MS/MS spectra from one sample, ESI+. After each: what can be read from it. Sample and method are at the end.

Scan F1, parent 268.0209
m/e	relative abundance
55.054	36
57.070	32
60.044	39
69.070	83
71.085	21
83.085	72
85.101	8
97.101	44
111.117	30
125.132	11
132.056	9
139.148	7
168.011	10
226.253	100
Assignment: By mass alone: 60.044 C2H6NO+, 57.070 C4H9+, 55.054 C4H7+. No formula scored well. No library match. RT = 8.3 min

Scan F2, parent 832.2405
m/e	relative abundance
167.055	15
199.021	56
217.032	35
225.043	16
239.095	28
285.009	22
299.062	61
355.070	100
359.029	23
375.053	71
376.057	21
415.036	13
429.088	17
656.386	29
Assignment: Reads as siloxane background ion. A better scan would help confirm this. RT = 8.4 min

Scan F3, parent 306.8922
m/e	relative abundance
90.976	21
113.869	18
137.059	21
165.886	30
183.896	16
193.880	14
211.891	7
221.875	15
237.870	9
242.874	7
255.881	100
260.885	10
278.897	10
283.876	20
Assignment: Reads as inorganic or metal-containing ion. RT = 8.4 min

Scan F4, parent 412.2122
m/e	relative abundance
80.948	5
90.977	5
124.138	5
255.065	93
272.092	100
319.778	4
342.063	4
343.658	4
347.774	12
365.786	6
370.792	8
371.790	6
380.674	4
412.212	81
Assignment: Candidate ion formulas, none certain: C24H30NO5+ (37% of fragment height). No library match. RT = 8.4 min

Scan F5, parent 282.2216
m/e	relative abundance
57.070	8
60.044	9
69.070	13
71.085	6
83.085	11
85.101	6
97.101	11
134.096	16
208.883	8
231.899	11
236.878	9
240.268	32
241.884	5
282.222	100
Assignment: Ion formula probably C20H28N+. This spectrum alone may not be enough to confirm it. RT = 8.4 min

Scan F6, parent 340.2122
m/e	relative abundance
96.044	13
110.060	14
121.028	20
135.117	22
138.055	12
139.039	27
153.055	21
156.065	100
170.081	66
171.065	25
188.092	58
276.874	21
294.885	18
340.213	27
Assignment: Candidate ion formulas, none certain: C18H30NO5+ (81% of fragment height). If C18H30NO5+: assigned ions: 188.092 C8H14NO4+, 171.065 C8H11O4+, 170.081 C8H12NO3+, 156.065 C7H10NO3+, 153.055 C8H9O3+, 139.039 C7H7O3+, 138.055 C7H8NO2+, 135.117 C10H15+, 121.028 C7H5O2+, 110.060 C6H8NO+, 96.044 C5H6NO+. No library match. RT = 8.3 min

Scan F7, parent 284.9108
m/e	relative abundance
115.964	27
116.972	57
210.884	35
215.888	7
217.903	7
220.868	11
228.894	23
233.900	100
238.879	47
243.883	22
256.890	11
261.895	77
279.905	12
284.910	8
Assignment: Reads as inorganic or metal-containing ion. RT = 8.4 min

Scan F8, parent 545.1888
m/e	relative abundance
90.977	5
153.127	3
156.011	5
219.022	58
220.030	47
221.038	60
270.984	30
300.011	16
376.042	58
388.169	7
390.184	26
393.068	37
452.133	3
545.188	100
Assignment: Candidate ion formulas, none certain: C26H33N4O5S2+ (93% of fragment height). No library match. RT = 8.4 min

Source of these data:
Instrument: Orbitrap Fusion Lumos
Study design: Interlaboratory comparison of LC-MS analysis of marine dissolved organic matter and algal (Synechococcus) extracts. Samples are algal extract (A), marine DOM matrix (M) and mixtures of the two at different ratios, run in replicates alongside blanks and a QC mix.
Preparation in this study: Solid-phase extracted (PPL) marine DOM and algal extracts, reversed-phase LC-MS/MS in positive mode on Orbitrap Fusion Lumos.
Run type: pooled QC
Method: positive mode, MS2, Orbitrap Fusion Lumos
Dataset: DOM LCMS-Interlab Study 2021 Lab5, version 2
